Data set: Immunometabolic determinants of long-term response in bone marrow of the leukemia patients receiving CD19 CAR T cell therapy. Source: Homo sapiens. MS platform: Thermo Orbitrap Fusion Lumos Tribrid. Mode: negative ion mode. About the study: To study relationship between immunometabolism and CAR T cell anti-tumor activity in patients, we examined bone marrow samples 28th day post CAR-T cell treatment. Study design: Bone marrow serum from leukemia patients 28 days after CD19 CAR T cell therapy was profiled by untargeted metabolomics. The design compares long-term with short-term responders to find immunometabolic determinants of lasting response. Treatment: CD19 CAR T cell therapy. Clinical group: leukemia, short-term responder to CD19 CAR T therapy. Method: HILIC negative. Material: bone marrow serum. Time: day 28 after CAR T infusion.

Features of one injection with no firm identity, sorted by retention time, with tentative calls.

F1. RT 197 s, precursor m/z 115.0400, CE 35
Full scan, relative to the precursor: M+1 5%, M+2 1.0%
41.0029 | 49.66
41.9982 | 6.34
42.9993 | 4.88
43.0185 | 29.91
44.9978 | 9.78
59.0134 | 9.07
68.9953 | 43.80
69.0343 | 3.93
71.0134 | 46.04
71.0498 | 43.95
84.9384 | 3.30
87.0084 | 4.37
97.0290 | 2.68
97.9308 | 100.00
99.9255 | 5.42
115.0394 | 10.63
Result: The ion is C5H7O3-. Confidence 0.98.
Assigned peaks: 41.0029 = C2HO- (C3H6O2 lost); 43.0185 = C2H3O- (C3H4O2 lost); 44.9978 = CHO2- (C4H6O lost); 59.0134 = C2H3O2- (C3H4O lost); 71.0134 = C3H3O2- (C2H4O lost); 71.0498 = C4H7O- (CO2 lost); 87.0084 = C3H3O3- (C2H4 lost); 115.0394 = C5H7O3- (precursor)

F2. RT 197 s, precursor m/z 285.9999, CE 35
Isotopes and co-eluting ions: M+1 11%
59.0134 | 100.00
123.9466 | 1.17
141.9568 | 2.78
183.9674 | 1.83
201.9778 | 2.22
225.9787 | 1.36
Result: Small ions: 59.0134 C2H3O2-. Tentative formulas, best first: C6H10ClN3O6P-, score 0.13; C5H10N3O7P2-, score 0.10. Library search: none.

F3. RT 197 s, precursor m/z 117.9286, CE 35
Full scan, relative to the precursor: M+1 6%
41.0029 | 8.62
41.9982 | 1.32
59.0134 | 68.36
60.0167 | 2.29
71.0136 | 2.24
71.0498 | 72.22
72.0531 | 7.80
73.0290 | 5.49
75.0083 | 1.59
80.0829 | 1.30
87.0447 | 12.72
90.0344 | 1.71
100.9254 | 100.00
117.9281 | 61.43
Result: Formula: undetermined. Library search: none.

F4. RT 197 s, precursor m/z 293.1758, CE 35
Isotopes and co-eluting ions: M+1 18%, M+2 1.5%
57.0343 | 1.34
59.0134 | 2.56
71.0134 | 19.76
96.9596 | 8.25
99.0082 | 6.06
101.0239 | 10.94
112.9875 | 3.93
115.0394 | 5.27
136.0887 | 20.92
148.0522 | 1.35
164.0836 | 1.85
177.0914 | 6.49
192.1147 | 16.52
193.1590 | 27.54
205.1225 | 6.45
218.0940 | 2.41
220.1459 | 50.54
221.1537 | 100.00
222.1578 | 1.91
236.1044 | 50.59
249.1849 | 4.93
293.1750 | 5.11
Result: Likely CC(C)(C)C1=CC(O)(CCC(=O)O)C=C(C(C)(C)C)C1=O or a close isomer (C17H26O4, [M-H]-). Confidence 0.82.
Assigned peaks: 71.0134 = C3H3O2-; 99.0082 = C4H3O3-; 101.0239 = C4H5O3-; 115.0394 = C5H7O3-; 136.0887 = C9H12O-•; 177.0914 = C11H13O2-; 192.1147 = C12H16O2-•; 193.1590 = C13H21O-; 205.1225 = C13H17O2- (C4H8O2 lost); 220.1459 = C14H20O2-•; 221.1537 = C14H21O2- (C3H4O2 lost); 236.1044 = C13H16O4-•; 249.1849 = C16H25O2- (CO2 lost); 293.1750 = C17H25O4- (precursor)
Ranked candidates for C17H26O4 [M-H]-: CC(C)(C)C1=CC(O)(CCC(=O)O)C=C(C(C)(C)C)C1=O: 0.48; not listed: 0.52

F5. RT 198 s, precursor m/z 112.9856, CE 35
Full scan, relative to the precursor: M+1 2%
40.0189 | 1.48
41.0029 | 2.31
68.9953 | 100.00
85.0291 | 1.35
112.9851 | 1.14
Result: [M-H]- of C2HF3O2; a weak lead is Trifluoroacetic acid, O=C(O)C(F)(F)F or something close to it. Confidence 0.52.
Assigned peaks: 68.9953 = CF3- (CO2 lost); 112.9851 = C2F3O2- (precursor)
Ranked candidates for C2HF3O2 [M-H]-: Trifluoroacetic acid, O=C(O)C(F)(F)F: 0.49; not listed: 0.51

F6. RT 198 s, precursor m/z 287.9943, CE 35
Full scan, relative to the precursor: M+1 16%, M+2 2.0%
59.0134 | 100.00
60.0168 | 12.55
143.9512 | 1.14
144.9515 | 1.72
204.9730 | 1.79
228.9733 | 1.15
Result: Small ions: 59.0134 C2H3O2-. Tentative formulas, best first: C8H8N3O5P2-, score 0.22. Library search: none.

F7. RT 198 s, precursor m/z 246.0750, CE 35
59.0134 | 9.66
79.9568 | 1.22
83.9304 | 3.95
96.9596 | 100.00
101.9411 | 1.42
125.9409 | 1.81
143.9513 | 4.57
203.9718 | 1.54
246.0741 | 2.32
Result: Reads as inorganic or metal-containing ion. Confidence 0.80.

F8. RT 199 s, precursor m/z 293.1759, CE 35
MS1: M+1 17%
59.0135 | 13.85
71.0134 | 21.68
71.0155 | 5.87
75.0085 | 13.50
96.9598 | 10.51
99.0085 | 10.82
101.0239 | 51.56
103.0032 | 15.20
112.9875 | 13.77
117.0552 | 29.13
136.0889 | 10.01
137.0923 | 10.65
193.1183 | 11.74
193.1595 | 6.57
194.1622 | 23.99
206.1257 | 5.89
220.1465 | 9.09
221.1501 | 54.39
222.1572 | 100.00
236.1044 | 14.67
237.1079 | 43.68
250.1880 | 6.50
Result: Ion formula probably C17H25O4-. Much of the strong signal is not assigned to this ion.

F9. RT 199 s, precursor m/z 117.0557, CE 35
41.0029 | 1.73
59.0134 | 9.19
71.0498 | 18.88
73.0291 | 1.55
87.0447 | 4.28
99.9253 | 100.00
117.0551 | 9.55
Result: The ion is C5H9O3-. Much of the strong signal is not assigned to this ion. The spectrum may be mixed.

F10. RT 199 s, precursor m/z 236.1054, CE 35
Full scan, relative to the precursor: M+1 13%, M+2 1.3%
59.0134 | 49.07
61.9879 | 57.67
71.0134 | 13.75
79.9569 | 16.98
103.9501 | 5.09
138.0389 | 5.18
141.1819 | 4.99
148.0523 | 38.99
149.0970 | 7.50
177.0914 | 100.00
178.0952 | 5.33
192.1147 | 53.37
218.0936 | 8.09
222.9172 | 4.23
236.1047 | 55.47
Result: Precursor loses CO2 to 192.1147. Small ions: 71.0134 C3H3O2-, 59.0134 C2H3O2-. Tentative formulas, best first: C9H19NO4P-, score 0.23. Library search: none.

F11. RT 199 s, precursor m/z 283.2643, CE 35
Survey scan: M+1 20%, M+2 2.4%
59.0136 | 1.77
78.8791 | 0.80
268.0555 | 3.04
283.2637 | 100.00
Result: C18H35O2-; most likely C18H36O2 as [M-H]-. No structure assigned.

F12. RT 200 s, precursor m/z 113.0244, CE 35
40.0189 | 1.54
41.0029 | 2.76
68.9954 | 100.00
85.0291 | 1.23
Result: C5H5O3-; most likely C5H6O3 as [M-H]-. No structure assigned. Much of the strong signal is not assigned to this ion. The spectrum may be mixed.

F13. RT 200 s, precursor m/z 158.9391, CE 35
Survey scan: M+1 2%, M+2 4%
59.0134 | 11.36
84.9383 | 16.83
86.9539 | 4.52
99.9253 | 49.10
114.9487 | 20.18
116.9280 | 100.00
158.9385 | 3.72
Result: Reads as inorganic or metal-containing ion. Confidence 0.80.

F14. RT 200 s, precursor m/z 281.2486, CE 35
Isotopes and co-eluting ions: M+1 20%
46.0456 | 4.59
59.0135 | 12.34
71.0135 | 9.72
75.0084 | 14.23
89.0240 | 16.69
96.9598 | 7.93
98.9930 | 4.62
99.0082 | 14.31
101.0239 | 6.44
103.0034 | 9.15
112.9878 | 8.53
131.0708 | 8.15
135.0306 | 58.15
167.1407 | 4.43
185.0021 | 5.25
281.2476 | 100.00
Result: Ion formula probably C18H33O2-. This scan alone may not settle the call.

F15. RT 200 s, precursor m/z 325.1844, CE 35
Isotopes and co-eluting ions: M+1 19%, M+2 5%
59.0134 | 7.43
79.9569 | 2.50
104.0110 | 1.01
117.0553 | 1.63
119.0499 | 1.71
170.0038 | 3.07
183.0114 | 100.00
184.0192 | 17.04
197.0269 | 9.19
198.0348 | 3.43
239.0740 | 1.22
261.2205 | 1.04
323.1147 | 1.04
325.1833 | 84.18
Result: [M-H]- of C18H30O3S; a weak lead is 4-dodecan-6-ylbenzenesulfonic acid, CCCCCCC(CCCCC)c1ccc(S(=O)(=O)O)cc1 or something close to it. Confidence 0.52.
Assigned peaks: 59.0134 = C2H3O2-; 183.0114 = C8H7O3S-; 184.0192 = C8H8O3S-•; 197.0269 = C9H9O3S-; 325.1833 = C18H29O3S- (precursor)
Ranked candidates for C18H30O3S [M-H]-: 4-dodecan-3-ylbenzenesulfonic acid, CCCCCCCCCC(CC)c1ccc(S(=O)(=O)O)cc1: 0.30; 4-dodecan-2-ylbenzenesulfonic acid, CCCCCCCCCCC(C)c1ccc(S(=O)(=O)O)cc1: 0.09; 4-dodecan-6-ylbenzenesulfonic acid, CCCCCCC(CCCCC)c1ccc(S(=O)(=O)O)cc1: 0.03; 4-(4,6,8-trimethylnonan-3-yl)benzenesulfonic acid, CCC(c1ccc(S(=O)(=O)O)cc1)C(C)CC(C)CC(C)C: 0.03; not listed: 0.55
